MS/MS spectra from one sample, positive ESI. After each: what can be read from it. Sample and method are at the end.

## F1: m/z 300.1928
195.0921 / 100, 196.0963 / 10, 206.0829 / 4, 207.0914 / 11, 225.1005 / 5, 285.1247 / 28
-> Tentative composition C14H26N3O4+. The call may need more than this one scan. Some main peaks are unassigned, so the spectrum may be mixed. It comes off at 2.0 min.

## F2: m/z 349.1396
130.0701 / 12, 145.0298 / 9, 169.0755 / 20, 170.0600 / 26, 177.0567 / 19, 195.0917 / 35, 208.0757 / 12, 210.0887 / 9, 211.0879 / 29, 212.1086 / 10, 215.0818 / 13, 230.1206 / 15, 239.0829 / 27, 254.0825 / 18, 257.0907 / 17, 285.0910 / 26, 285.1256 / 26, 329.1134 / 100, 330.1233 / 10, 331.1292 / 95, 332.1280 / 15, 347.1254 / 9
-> C17H21N2O6+; most likely C17H20N2O6 as [M+H]+. No structure assigned. A better scan would help confirm this. Confidence 0.84. It comes off at 2.3 min.
Peak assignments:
  145.0298 C9H5O2+
  170.0600 C11H8NO+
  195.0917 C13H11N2+
  208.0757 C14H10NO+
  211.0879 C13H11N2O+
  212.1086 C14H14NO+
  215.0818 C12H11N2O2+
  239.0829 C14H11N2O2+
  254.0825 C15H12NO3+ (C2H9NO3 lost)
  257.0907 C11H15NO6+•
  285.1256 C16H17N2O3+ (CH2O2 + H2O lost)
  330.1233 C17H18N2O5+•
  331.1292 C17H19N2O5+ (H2O lost)

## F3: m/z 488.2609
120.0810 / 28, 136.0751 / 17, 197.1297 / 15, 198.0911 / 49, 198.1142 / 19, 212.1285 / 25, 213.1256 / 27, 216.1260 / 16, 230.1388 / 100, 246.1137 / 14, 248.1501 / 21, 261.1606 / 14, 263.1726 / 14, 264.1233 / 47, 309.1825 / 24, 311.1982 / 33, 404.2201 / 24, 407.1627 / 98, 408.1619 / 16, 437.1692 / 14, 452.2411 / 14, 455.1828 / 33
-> Losses from the precursor: 2 H2O to 452.2411. Small ions: 120.0810 C8H10N+. Often a marker: 120.0810 (phenylalanine immonium); isomers are possible. It comes off at 2.4 min.

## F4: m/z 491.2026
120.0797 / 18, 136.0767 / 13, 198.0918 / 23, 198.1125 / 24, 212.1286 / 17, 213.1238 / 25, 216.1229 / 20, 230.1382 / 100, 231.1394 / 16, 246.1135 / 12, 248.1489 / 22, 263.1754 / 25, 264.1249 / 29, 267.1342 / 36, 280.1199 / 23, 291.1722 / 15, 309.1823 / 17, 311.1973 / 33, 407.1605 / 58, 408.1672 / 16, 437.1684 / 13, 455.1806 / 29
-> Losses from the precursor: 2 H2O to 455.1806. Small ions: 136.0767 C8H10NO+. It comes off at 2.5 min.

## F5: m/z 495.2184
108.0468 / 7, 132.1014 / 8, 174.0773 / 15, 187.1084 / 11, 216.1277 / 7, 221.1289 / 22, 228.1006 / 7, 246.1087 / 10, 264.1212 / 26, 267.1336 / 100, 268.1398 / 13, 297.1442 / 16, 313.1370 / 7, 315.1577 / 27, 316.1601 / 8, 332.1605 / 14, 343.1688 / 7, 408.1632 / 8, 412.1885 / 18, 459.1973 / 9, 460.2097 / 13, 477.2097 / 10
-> C20H35N2O12+; most likely C20H34N2O12 as [M+H]+. No structure assigned. Confidence 0.75. It comes off at 2.5 min.
Peak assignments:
  174.0773 C7H12NO4+
  187.1084 C8H15N2O3+
  221.1289 C12H17N2O2+
  267.1336 C13H19N2O4+
  315.1577 C14H23N2O6+
  332.1605 C14H24N2O7+•
  343.1688 C19H23N2O4+
  412.1885 C19H28N2O8+•
  459.1973 C20H31N2O10+ (2 H2O lost)
  460.2097 C20H32N2O10+•
  477.2097 C20H33N2O11+ (H2O lost)

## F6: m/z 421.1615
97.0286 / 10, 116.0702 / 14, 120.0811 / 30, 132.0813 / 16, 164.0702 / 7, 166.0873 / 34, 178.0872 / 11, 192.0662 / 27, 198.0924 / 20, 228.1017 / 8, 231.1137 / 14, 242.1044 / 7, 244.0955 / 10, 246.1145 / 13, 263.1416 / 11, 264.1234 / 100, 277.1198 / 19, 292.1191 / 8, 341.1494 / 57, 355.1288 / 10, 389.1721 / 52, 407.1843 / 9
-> Small ions: 132.0813 C9H10N+, 120.0811 C8H10N+, 116.0702 C5H10NO2+. Often a marker: 120.0811 (phenylalanine immonium); isomers are possible. Ranked ion formulas (unconfirmed): C20H25N2O8+ (97% of fragment height). It comes off at 2.7 min.

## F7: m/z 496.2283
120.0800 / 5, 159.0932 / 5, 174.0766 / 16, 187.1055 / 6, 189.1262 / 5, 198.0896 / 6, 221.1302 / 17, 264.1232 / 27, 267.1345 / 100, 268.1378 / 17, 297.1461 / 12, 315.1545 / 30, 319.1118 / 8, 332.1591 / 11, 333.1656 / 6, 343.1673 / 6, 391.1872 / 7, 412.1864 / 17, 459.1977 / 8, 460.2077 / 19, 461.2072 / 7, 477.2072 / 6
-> Tentative composition C23H34N3O9+. Confidence 0.70. It comes off at 2.7 min.
Peak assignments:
  159.0932 C10H11N2+
  174.0766 C7H12NO4+
  221.1302 C12H17N2O2+
  264.1232 C14H18NO4+
  267.1345 C13H19N2O4+
  297.1461 C14H21N2O5+
  332.1591 C14H24N2O7+•
  333.1656 C14H25N2O7+
  343.1673 C19H23N2O4+
  391.1872 C20H27N2O6+
  460.2077 C23H30N3O7+ (2 H2O lost)

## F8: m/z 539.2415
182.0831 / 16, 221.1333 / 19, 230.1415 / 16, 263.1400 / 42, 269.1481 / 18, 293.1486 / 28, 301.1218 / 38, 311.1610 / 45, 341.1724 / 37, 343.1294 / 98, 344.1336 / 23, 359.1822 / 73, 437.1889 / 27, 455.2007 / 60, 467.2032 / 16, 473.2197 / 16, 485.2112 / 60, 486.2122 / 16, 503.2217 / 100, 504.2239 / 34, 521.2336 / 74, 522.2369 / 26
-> Losses from the precursor: H2O to 521.2336, 2 H2O to 503.2217, 3 H2O to 485.2112. It comes off at 2.8 min.

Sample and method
Source given for the study: food metagenome
Mass spectrometer: maXis
Run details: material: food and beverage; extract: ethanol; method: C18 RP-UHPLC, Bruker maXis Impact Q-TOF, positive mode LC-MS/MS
Study: Global Foodomics dataset 3500
